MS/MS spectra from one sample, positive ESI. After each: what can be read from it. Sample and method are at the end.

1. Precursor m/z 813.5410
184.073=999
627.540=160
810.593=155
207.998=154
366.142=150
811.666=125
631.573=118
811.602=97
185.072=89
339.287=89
A weak lead: PS 38:4, C44H78NO10P, [M+H]+. What was isolated is the M+1 isotope of that ion. Confidence 0.65. RT = 7.3 min

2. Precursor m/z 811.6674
184.072=999
207.996=496
185.075=172
605.554=84
146.979=55
629.543=52
274.081=50 [C11H17NO5P+]
232.084=46
627.537=44
808.572=43
Probably SM 42:3;O2, C47H91N2O6P, as [M+H]+. Confidence 0.81. RT = 7.5 min

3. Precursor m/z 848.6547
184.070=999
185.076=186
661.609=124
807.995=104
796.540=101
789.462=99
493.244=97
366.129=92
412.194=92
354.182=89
Best ion formula, uncertain: C50H91NO7P+. This scan alone may not settle the call. RT = 8.0 min

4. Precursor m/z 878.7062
184.071=999
603.524=258
878.698=175 [precursor]
605.550=157 [C39H73O4+]
577.508=130
185.087=86
604.537=80 [C35H75NO4P+]
619.593=66
876.697=66
283.012=60
Best ion formula, uncertain: C52H97NO7P+. This scan alone may not settle the call. Confidence 0.77. RT = 8.0 min

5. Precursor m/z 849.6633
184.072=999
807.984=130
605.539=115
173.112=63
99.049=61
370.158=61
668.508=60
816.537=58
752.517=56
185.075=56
A weak lead: PC O-42:6, C50H90NO7P, [M+H]+. What was isolated is the M+1 isotope of that ion. Confidence 0.61. RT = 8.2 min

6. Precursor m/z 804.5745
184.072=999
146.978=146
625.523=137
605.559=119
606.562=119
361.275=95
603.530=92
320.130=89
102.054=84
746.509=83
Fragments with one fitting formula: 102.054 C4H8NO2+. RT = 8.5 min

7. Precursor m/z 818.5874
184.073=999
631.560=116
633.577=101
185.074=66
204.085=50 [C8H14NO5+]
632.570=49 [C37H79NO4P+]
619.525=45
681.579=45 [C38H82O7P+]
814.621=44
761.543=40
Probably PC 36:2;O2, C44H84NO10P, as [M+H]+. Confidence 0.74. RT = 8.6 min

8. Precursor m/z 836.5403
184.072=999
577.517=430 [C37H69O4+]
834.523=235
651.538=200
654.547=147
748.517=147
578.513=143 [C36H68NO4+]
652.537=141
208.000=135 [C5H7NO6P+]
653.546=130
Probably PS 40:6, C46H78NO10P, as [M+H]+. Confidence 0.74. RT = 8.7 min

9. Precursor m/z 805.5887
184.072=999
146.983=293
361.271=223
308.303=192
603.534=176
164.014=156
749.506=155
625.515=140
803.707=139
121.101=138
Fragments with one fitting formula: 121.101 C9H13+. RT = 9.2 min

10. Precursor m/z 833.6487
184.073=999
774.569=267 [C44H82NNaO6P+ loss of C3H9N]
651.522=243
650.599=175
831.687=162
185.077=149
653.543=146
775.569=127 [C43H81N2NaO6P+ loss of C4H10]
361.264=123
833.659=111
Best ion formula, uncertain: C47H91N2NaO6P+. The call may need more than this one scan. Confidence 0.73. RT = 9.8 min

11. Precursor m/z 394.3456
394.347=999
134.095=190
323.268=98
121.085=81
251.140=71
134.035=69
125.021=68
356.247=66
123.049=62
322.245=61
Ion formula C28H44N+; adduct and structure open. This scan alone may not settle the call. RT = 10.5 min

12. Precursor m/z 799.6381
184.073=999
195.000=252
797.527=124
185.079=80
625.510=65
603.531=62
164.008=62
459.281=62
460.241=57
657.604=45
A weak lead: PC O-38:3, C46H88NO7P, [M+H]+. What was isolated is the M+1 isotope of that ion. Confidence 0.51. RT = 10.7 min

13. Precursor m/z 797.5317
195.001=999 [C3H9NaO6P+]
797.529=218 [precursor]
794.503=183
184.073=179
795.509=134
735.522=111
603.529=104
198.975=101 [C5H5NaO5P+]
794.603=97
459.246=70
Best ion formula, uncertain: C42H79NaO10P+. Class: Glycerophospholipids. Confidence 0.69. RT = 12.4 min

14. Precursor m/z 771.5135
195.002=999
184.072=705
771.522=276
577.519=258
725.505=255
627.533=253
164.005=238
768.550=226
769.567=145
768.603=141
Precursor loses CH2O2 to 725.505. RT = 12.8 min

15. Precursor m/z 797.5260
195.003=999 [C3H9NaO6P+]
793.495=240
797.535=184 [precursor]
603.531=181
184.074=165
625.535=96
604.521=91
459.251=89
441.230=76
655.563=72 [C41H76NaO4+]
Best ion formula, uncertain: C42H79NaO10P+. RT = 12.9 min

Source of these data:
Species: Homo sapiens
MS platform: maXis
Run details: blank injection
This injection: method: Bruker maXis Impact II, C18 reversed-phase LC-MS/MS; extract: ethyl acetate and methanol; material: sputum; clinical group: cystic fibrosis
Title: Longitudinal CF Sputum Samples
Tags: Cystic Fibrosis
Accession: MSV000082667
